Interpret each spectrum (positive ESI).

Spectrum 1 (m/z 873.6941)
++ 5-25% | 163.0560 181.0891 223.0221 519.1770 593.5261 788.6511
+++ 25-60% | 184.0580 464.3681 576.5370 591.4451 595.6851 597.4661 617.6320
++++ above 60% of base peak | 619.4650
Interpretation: Best ion formula, uncertain: C55H94NaO6+. Another ion of the same compound would help confirm this. Eluted at 38.4 min.

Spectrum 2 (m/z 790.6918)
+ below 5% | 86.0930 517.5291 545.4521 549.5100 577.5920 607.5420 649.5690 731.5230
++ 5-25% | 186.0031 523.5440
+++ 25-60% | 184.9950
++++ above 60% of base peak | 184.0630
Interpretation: Best ion formula, uncertain: C49H92NO6+. Much of the strong signal is not assigned to this ion. Eluted at 38.4 min.

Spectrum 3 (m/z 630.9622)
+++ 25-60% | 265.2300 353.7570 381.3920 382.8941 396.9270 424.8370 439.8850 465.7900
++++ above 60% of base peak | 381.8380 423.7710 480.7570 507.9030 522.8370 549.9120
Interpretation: Reads as inorganic or metal-containing ion. Estimated probability 0.65. Eluted at 38.6 min.

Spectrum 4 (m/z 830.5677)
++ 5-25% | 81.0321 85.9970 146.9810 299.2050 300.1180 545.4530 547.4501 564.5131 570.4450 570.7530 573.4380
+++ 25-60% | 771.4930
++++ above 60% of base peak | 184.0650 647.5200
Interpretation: Best ion formula, uncertain: C46H82NNaO8P+. Estimated probability 0.57. Eluted at 38.6 min.
Peak assignments: 771.4930 C43H73NaO8P+; 573.4380 C34H63NaO3P+; 564.5131 C39H66NO+; 547.4501 C38H59O2+; 146.9810 C2H5NaO4P+

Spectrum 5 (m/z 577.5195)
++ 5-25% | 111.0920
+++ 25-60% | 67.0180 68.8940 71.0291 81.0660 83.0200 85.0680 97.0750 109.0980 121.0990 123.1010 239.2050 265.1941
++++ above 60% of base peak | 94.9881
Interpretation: Best ion formula, uncertain: C37H69O4+. Eluted at 38.6 min.

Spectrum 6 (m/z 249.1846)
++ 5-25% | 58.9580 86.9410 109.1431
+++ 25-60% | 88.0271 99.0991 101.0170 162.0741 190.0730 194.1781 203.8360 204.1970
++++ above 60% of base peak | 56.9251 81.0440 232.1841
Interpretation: Best ion formula, uncertain: C16H25O2+. May be an in-source fragment. Much of the strong signal is not assigned to this ion. Eluted at 38.6 min.

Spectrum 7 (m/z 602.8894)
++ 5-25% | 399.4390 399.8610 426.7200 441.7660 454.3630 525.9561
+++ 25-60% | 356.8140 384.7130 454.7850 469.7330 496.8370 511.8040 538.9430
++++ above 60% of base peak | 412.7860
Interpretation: Reads as inorganic or metal-containing ion. Estimated probability 0.65. Eluted at 38.6 min.

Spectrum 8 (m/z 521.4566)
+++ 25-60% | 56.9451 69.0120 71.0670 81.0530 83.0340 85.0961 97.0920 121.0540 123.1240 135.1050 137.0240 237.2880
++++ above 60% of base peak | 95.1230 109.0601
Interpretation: Unassigned. Eluted at 38.6 min.

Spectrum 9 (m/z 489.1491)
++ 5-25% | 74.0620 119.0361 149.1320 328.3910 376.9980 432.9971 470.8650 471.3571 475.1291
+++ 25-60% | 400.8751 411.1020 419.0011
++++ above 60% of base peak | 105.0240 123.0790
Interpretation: Neutral losses: C6H6 to 411.1020. Eluted at 38.7 min.

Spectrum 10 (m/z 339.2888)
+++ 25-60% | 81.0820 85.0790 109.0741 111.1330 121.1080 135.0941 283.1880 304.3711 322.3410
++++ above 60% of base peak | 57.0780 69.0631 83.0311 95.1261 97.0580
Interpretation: Unknown. Eluted at 38.7 min.

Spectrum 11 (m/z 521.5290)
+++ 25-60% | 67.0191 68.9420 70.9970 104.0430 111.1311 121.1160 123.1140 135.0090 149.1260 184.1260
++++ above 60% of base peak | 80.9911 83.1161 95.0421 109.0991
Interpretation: Unassigned. Eluted at 38.7 min.

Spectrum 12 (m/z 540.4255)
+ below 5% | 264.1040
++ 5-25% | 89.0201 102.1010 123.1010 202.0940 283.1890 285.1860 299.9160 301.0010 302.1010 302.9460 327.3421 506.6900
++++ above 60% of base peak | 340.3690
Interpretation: Best ion formula, uncertain: C31H58NO6+. Estimated probability 0.57. Eluted at 38.7 min.
Peak assignments: 283.1890 C16H27O4+

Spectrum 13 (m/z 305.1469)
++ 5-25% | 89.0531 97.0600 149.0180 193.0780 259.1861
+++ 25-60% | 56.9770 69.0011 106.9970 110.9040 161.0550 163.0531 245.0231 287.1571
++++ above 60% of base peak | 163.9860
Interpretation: Best ion formula, uncertain: C14H22N2NaO4+. Another ion of the same compound would help confirm this. Eluted at 38.7 min.

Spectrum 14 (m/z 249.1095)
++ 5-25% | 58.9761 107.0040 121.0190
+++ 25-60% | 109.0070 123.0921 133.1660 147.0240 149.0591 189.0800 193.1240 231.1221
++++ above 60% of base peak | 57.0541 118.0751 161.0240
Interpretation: Composition C12H18NaO4+; not identified further. Another ion of the same compound would help confirm this. Much of the strong signal is not assigned to this ion. Eluted at 38.7 min.

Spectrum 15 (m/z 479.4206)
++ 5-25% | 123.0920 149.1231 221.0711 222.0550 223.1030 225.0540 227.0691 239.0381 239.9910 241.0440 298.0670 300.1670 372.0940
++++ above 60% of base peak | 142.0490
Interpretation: Unknown. Eluted at 38.7 min.

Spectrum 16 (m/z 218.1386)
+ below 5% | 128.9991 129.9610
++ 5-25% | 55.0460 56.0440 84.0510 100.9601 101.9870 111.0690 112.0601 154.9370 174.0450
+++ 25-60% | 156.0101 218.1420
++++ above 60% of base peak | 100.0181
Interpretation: Best ion formula, uncertain: C10H20NO4+. Eluted at 38.7 min.

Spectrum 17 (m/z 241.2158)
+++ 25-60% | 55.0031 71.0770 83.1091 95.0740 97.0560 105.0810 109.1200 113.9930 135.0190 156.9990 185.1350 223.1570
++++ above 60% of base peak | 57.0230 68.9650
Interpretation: Not annotated. Eluted at 38.8 min.

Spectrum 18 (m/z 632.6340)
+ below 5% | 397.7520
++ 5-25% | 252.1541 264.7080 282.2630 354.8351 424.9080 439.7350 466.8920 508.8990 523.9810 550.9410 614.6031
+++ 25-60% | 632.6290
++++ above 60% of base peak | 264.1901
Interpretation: Reads as inorganic or metal-containing ion. Estimated probability 0.65. Eluted at 38.8 min.

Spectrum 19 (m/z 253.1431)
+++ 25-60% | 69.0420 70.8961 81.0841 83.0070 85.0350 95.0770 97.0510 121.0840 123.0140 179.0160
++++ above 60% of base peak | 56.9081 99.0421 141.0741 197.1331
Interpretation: Unknown. Eluted at 38.8 min.

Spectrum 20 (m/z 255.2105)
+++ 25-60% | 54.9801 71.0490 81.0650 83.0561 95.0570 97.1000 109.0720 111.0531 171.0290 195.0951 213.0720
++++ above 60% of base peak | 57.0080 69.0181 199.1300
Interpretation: No confident match or formula. Eluted at 38.8 min.

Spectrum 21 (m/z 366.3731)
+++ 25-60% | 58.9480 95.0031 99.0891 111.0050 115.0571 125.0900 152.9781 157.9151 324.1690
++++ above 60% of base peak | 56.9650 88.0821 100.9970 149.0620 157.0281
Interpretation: Unassigned. Eluted at 38.9 min.

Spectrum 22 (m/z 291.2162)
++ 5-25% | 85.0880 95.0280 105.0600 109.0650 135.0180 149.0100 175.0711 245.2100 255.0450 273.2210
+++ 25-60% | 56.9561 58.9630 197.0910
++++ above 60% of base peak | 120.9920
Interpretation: Neutral losses: CH2O2 to 245.2100. Eluted at 38.9 min.

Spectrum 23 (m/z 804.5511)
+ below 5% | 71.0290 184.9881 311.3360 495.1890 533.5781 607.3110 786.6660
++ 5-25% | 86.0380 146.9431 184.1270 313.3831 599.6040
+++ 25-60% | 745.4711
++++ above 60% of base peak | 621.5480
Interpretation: Best ion formula, uncertain: C44H80NNaO8P+. Estimated probability 0.60. Eluted at 38.9 min.

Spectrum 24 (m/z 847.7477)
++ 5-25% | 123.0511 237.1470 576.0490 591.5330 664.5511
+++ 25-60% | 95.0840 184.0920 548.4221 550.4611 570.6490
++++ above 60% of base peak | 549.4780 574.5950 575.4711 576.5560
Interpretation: Best ion formula, uncertain: C52H99N2O6+. Another ion of the same compound would help confirm this. Eluted at 38.9 min.

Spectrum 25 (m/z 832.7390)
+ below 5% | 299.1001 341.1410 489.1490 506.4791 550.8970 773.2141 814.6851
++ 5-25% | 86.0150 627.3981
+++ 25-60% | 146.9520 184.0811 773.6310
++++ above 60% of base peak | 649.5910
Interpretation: Best ion formula, uncertain: C52H98NO6+. Much of the strong signal is not assigned to this ion. Eluted at 39.0 min.

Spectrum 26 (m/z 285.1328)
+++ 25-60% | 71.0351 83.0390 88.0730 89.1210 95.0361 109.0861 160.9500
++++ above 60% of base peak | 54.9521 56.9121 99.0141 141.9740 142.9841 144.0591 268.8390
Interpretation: Unknown. Eluted at 39.1 min.

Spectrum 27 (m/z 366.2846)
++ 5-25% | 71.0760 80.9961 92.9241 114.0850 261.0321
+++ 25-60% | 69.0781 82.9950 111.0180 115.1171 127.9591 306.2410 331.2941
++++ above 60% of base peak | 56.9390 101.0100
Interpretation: No annotation. Eluted at 39.1 min.

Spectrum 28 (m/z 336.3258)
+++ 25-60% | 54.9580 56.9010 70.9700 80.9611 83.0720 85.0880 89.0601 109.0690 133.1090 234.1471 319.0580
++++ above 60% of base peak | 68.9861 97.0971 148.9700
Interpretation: Not annotated. Eluted at 39.1 min.

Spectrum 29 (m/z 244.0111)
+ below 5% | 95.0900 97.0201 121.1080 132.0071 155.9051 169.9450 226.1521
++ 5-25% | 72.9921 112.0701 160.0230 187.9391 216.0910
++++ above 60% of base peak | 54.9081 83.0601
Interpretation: No confident match or formula. Eluted at 39.1 min.

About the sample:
Organism or sample type: Homo sapiens
Acquired on: Orbitrap Eclipse
Sample: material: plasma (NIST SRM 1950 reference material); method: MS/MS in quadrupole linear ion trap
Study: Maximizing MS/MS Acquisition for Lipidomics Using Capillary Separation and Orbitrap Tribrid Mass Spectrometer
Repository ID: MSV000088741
